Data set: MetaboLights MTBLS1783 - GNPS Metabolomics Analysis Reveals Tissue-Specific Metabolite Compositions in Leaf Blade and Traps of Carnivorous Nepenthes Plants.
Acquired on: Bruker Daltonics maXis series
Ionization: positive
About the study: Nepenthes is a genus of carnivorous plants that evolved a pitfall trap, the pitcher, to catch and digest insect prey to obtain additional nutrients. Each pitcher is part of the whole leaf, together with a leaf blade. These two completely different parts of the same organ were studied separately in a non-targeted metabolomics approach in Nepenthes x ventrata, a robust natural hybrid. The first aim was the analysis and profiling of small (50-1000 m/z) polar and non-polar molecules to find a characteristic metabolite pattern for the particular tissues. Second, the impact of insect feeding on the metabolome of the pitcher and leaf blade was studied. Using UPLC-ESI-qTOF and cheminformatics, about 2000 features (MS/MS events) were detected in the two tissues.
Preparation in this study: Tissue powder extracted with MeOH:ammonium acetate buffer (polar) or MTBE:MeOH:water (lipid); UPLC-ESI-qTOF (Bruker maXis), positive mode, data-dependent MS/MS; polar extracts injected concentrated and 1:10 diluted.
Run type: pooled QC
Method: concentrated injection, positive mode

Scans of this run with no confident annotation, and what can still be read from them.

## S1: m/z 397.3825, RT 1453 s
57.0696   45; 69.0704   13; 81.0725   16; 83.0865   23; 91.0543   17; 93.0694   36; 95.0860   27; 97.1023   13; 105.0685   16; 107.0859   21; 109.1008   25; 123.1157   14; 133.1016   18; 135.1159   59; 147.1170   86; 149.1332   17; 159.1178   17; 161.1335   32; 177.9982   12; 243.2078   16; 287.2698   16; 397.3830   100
Ion formula C29H49+; adduct and structure open. A better scan would help confirm this.

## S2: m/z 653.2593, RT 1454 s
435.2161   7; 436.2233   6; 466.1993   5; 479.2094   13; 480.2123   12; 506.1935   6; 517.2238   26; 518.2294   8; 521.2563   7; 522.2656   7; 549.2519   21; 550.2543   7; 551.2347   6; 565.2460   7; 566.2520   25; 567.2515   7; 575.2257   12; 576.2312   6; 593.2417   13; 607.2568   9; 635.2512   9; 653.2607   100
Ion formula probably C36H37N4O8+. Confidence 0.55.
Assigned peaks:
- 466.1993 = C30H28NO4+
- 479.2094 = C34H27N2O+
- 480.2123 = C26H30N3O6+
- 521.2563 = C34H35NO4+•
- 565.2460 = C35H35NO6+•
- 566.2520 = C35H36NO6+ (loss of CHN3O2)
- 653.2607 = precursor

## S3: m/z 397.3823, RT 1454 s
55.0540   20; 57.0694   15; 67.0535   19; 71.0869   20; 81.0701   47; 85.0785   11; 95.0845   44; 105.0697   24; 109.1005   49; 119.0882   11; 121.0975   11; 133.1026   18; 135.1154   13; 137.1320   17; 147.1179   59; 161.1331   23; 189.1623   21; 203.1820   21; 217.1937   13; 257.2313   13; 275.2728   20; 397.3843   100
Ion formula probably C29H49+.

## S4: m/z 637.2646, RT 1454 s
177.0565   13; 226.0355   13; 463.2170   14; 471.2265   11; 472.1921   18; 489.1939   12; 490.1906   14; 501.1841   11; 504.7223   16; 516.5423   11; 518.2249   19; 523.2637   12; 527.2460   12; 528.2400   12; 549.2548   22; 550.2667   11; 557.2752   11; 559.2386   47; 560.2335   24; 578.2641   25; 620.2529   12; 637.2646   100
Ion formula probably C36H37N4O7+. A better scan would help confirm this.

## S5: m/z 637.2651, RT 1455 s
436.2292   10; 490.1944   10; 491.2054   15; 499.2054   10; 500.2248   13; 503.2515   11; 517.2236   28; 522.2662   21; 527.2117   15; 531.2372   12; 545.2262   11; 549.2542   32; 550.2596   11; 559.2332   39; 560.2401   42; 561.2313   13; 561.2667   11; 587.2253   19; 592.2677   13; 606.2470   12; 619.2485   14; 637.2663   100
Likely formula C36H36N4O7 ([M+H]+, ion C36H37N4O7+). A better scan would help confirm this. Confidence 0.71.
Assigned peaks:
- 545.2262 = C31H33N2O7+ (loss of C5H4N2)
- 559.2332 = C34H31N4O4+ (loss of C2H6O3)
- 561.2313 = C30H33N4O7+ (loss of C6H4)
- 592.2677 = C35H36N4O5+•
- 606.2470 = C35H34N4O6+•
- 637.2663 = precursor

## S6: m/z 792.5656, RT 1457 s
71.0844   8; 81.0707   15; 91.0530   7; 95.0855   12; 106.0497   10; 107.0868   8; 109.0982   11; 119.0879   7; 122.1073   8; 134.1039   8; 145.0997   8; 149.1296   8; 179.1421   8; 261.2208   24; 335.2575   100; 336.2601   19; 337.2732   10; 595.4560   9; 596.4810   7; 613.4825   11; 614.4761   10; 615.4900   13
Fragments with one fitting formula: 106.0497 C3H8NO3+, 95.0855 C7H11+.

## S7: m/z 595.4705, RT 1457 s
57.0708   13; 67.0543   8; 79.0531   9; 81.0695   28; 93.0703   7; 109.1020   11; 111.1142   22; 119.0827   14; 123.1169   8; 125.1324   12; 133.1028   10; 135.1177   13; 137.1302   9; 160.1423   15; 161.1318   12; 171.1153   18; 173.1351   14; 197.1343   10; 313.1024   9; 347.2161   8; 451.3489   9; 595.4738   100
Ion formula probably C39H63O4+.

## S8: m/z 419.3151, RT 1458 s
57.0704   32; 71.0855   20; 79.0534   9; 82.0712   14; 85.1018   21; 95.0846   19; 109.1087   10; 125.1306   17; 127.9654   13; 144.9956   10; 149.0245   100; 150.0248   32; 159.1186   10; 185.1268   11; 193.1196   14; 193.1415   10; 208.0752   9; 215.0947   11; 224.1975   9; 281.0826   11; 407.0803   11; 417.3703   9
Ion formula probably C26H43O4+.
